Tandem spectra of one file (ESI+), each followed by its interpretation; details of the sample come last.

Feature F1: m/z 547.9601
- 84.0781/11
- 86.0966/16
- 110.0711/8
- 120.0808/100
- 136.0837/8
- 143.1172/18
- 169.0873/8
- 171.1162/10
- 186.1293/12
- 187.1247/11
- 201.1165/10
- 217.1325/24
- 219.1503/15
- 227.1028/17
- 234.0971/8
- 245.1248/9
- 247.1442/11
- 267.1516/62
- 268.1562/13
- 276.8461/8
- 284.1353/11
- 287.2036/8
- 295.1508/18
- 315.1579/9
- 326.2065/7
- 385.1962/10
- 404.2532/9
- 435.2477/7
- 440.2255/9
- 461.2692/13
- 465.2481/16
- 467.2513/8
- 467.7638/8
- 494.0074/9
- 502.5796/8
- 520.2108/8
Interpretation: Small ions: 171.1162 C13H15+, 120.0808 C8H10N+, 86.0966 C5H12N+. It comes off at 177 s.

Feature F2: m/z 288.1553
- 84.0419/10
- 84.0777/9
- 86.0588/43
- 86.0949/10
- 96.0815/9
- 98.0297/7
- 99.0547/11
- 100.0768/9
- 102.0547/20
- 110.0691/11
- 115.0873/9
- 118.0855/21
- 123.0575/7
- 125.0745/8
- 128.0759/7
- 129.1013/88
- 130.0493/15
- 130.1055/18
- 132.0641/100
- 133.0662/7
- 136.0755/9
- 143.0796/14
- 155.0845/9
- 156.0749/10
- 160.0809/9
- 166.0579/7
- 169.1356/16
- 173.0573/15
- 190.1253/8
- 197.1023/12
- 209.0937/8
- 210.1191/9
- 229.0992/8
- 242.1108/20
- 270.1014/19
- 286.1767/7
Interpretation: Ion formula probably C12H22N3O5+. This scan alone may not settle the call. It comes off at 58 s.

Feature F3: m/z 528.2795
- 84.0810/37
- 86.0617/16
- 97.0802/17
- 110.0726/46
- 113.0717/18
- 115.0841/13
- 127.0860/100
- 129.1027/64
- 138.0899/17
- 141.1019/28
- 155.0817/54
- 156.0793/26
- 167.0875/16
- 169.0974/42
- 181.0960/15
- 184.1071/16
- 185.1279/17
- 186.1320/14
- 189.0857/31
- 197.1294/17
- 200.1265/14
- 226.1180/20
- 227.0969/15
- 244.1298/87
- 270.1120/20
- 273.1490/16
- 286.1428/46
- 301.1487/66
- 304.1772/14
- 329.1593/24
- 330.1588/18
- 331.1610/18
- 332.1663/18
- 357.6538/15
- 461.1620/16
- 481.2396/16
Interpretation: Small ions: 129.1027 C6H13N2O+, 113.0717 C5H9N2O+, 84.0810 C5H10N+. It comes off at 133 s.

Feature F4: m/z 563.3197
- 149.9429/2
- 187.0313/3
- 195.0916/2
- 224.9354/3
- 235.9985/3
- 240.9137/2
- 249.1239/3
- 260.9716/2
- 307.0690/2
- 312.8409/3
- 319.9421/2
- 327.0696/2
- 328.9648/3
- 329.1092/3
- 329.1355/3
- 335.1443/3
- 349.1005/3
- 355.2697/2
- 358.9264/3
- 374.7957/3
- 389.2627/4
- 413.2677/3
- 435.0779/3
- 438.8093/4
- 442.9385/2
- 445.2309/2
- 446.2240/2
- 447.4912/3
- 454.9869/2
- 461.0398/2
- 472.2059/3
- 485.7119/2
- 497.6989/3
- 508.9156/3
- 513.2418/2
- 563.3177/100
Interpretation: Ion formula probably C29H48NaO9+. This scan alone may not settle the call. It comes off at 269 s.

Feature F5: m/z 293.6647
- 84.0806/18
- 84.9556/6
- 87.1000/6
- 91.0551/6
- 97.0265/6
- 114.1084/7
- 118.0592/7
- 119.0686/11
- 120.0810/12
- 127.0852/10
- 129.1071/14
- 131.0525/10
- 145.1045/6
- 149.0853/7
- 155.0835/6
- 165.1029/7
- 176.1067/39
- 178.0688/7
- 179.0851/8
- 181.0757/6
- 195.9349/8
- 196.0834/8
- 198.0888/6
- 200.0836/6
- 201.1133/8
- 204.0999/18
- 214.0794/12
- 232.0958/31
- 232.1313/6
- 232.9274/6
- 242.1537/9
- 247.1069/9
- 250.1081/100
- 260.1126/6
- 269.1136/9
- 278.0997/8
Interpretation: Small ions: 91.0551 C7H7+, 84.0806 C5H10N+. It comes off at 82 s.

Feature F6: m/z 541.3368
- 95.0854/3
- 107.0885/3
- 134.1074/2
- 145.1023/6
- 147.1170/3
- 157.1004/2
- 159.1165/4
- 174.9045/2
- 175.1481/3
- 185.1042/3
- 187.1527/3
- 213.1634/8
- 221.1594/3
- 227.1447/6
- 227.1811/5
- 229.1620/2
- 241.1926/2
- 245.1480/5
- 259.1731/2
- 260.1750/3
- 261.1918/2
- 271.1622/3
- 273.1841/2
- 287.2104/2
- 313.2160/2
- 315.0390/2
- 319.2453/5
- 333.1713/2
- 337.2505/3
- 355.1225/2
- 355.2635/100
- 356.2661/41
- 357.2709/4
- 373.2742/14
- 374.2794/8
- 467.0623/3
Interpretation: Likely formula C29H48O9 ([M+H]+, ion C29H49O9+). Some main peaks are unassigned, so the spectrum may be mixed. It comes off at 269 s.

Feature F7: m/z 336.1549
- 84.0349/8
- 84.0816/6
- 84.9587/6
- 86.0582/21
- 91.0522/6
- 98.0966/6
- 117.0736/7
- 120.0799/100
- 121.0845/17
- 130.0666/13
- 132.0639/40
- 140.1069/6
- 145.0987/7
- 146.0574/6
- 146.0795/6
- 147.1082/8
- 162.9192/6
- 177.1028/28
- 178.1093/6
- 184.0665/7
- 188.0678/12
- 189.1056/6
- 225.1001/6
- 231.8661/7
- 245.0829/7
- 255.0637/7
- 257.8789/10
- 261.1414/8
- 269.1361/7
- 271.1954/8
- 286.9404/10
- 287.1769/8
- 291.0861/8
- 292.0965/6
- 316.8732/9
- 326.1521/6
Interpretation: Likely formula C16H21N3O5 ([M+H]+, ion C16H22N3O5+). It comes off at 127 s.
Structure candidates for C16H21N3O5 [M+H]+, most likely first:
  0.11 NC(Cc1ccccc1)C(=O)NCC(=O)N1CC(O)CC1C(=O)O (in silico)
  0.03 NCC(=O)NC(Cc1ccccc1)C(=O)N1CC(O)CC1C(=O)O (in silico)
  0.86 other
Peaks:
  84.0816: C5H10N+
  98.0966: C6H12N+
  120.0799: C8H10N+
  140.1069: C8H14NO+
  177.1028: C10H13N2O+

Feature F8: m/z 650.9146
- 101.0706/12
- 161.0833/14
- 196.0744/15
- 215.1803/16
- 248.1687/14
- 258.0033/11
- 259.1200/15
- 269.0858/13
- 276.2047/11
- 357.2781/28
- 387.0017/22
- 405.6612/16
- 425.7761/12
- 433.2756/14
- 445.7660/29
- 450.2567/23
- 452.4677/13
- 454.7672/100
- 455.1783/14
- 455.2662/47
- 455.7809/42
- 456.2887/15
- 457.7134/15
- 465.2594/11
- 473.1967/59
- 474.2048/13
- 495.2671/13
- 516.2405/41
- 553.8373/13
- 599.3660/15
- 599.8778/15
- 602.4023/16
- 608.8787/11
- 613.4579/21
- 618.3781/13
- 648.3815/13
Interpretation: Small ions: 101.0706 C4H9N2O+. It comes off at 360 s.

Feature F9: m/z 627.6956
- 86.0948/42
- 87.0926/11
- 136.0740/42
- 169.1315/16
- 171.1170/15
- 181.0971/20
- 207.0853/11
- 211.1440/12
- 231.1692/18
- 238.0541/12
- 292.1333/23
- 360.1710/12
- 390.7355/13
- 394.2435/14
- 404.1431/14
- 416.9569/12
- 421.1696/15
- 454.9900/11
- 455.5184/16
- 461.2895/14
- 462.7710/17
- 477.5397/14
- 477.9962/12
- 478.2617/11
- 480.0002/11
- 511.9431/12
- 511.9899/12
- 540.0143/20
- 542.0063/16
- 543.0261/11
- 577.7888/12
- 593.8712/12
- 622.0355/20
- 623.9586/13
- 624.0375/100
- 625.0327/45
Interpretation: Small ions: 171.1170 C13H15+, 87.0926 C4H11N2+. It comes off at 201 s.

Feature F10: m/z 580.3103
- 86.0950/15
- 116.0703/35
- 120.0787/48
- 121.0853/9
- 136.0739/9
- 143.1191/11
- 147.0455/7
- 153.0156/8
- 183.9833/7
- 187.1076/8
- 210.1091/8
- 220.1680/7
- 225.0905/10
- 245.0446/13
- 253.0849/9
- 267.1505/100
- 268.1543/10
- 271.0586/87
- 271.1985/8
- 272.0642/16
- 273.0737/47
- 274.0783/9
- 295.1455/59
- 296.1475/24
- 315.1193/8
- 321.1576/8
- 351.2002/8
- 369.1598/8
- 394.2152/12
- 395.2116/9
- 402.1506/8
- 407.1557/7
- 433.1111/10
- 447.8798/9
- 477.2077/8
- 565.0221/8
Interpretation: Ion formula probably C29H43N5NaO6+. Another ion of the same compound would help confirm this. It comes off at 167 s.
Peaks:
  116.0703: C5H10NO2+
  120.0787: C6H11NNa+
  121.0853: C5H13O3+
  136.0739: C6H11NNaO+
  153.0156: C5H6NaO4+
  187.1076: C8H15N2O3+
  225.0905: C15H13O2+
  267.1505: C17H19N2O+
  271.1985: C12H28N2NaO3+
  315.1193: C16H20NaO5+
  351.2002: C15H28N4NaO4+
  395.2116: C27H27N2O+
  477.2077: C24H30N4NaO5+

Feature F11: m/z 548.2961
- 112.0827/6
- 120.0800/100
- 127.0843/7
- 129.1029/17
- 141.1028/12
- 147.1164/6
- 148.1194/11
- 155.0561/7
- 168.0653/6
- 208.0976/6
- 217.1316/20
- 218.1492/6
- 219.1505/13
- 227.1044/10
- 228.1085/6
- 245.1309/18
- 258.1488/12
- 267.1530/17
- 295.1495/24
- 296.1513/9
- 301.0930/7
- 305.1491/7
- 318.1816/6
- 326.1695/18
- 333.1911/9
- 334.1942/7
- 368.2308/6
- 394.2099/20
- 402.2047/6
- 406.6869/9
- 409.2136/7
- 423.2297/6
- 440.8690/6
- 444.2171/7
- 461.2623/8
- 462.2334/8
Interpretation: Small ions: 147.1164 C11H15+, 141.1028 C7H13N2O+, 129.1029 C6H13N2O+, 120.0800 C8H10N+. It comes off at 177 s.

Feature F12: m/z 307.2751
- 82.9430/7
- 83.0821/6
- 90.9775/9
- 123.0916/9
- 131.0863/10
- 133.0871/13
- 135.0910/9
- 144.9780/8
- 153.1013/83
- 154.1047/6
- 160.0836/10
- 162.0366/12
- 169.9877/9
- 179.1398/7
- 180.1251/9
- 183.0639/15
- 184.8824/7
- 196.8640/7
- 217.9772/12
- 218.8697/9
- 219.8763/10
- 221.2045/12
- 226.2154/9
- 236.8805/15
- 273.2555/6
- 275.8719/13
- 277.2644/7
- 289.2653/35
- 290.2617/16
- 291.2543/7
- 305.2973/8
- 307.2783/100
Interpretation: Tentative formulas, best first: C19H35N2O+, score 0.79. If right, neutral C19H34N2O, [M+H]+. Under C19H35N2O+: assigned ions: 289.2653 C19H33N2+, 277.2644 C18H33N2+, 226.2154 C14H28NO+, 153.1013 C8H13N2O+, 135.0910 C8H11N2+, 131.0863 C10H11+, 123.0916 C7H11N2+. Mass differences fit H2O to 289.2653. It comes off at 411 s.

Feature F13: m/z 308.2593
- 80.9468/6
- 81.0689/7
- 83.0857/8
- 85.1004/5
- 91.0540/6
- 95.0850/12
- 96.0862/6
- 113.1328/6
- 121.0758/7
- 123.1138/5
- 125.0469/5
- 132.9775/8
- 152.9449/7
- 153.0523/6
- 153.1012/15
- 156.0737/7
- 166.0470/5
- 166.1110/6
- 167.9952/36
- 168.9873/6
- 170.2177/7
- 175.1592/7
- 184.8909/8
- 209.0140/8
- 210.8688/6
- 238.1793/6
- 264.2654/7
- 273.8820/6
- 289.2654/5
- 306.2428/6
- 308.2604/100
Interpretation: Ion formula probably C19H34NO2+. It comes off at 413 s.

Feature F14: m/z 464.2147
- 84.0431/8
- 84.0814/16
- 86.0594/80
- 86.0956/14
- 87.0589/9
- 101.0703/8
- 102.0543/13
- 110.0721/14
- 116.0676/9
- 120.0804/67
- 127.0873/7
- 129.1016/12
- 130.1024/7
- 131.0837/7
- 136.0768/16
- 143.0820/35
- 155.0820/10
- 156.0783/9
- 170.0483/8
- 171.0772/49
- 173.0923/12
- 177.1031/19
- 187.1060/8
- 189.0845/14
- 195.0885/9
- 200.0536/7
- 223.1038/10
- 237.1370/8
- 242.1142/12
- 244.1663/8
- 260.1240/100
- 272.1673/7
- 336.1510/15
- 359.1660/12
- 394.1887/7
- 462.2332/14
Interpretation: Likely formula C21H29N5O7 ([M+H]+, ion C21H30N5O7+). This scan alone may not settle the call. It comes off at 142 s.
Structure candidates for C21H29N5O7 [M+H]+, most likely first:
  0.16 CC(NC(=O)CNC(=O)C1CC(O)CN1C(=O)C(Cc1ccccc1)NC(=O)CN)C(=O)O (in silico)
  0.84 other
Peaks:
  84.0814: C5H10N+
  86.0594: C4H8NO+
  86.0956: C5H12N+
  101.0703: C4H9N2O+
  102.0543: C4H8NO2+
  110.0721: C5H8N3+
  120.0804: C8H10N+
  127.0873: C6H11N2O+
  129.1016: C6H13N2O+
  143.0820: C6H11N2O2+
  155.0820: C7H11N2O2+
  171.0772: C7H11N2O3+
  173.0923: C7H13N2O3+
  177.1031: C10H13N2O+
  223.1038: C6H15N4O5+
  242.1142: C10H16N3O4+
  244.1663: C11H22N3O3+
  260.1240: C10H18N3O5+
  336.1510: C11H22N5O7+

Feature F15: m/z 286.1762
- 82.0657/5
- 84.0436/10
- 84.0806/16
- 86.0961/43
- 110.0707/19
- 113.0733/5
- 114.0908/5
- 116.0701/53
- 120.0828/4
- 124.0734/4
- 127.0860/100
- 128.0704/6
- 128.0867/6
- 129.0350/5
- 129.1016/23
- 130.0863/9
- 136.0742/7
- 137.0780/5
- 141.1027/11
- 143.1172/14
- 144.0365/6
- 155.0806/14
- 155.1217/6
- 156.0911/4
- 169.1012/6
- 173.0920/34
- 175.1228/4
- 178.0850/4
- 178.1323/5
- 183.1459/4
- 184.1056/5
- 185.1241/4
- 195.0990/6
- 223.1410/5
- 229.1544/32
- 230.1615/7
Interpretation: Likely formula C13H23N3O4 ([M+H]+, ion C13H24N3O4+). This scan alone may not settle the call. It comes off at 139 s.
Structure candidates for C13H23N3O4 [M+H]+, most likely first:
  0.19 CC(C)CC(N)C(=O)NCC(=O)N1CCCC1C(=O)O
  0.05 Ile-Gly-Pro, CCC(C)C(N)C(=O)NCC(=O)N1CCCC1C(=O)O
  0.76 other
Peaks:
  82.0657: C5H8N+
  84.0436: C4H6NO+
  84.0806: C5H10N+
  86.0961: C5H12N+
  110.0707: C5H8N3+
  114.0908: C6H12NO+
  116.0701: C5H10NO2+
  127.0860: C6H11N2O+
  128.0704: C6H10NO2+
  129.1016: C6H13N2O+
  130.0863: C6H12NO2+
  141.1027: C7H13N2O+
  143.1172: C7H15N2O+
  155.0806: C7H11N2O2+
  173.0920: C7H13N2O3+
  175.1228: C11H15N2+
  229.1544: C11H21N2O3+ (loss of C2H3NO)

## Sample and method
Sample origin: Parabacteroides
MS platform: maXis
Sample metadata: extract: methanol; medium: fecal culture medium with bile salts; method: polar C18 reverse phase, positive ESI, maXis Q-ToF; time: 72 h anaerobic incubation; strain: Parabacteroides sp. D13; material: bacterial culture
Data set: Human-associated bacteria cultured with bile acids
